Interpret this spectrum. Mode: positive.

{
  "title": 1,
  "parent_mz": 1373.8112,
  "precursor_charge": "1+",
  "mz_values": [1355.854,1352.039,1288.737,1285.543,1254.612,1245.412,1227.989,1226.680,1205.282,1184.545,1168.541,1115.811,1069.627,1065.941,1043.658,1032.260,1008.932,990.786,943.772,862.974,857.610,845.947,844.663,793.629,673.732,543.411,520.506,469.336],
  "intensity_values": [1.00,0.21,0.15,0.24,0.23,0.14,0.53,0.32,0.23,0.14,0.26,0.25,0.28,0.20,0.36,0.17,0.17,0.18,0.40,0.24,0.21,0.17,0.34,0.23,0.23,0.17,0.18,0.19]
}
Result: Tentative composition C66H121N2O27+. Much of the strong signal is not assigned to this ion. Eluted at 2812 s.

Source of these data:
Species: Homo sapiens
Acquired on: LTQ Orbitrap Velos
Preparation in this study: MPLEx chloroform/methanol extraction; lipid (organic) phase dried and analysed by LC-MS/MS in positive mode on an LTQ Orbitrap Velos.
Time: 12 hours
Material: Calu-3 2B4 cells
Method: lipidomics, positive mode
Treatment: MERS-CoV delta35 mutant infection
Dataset: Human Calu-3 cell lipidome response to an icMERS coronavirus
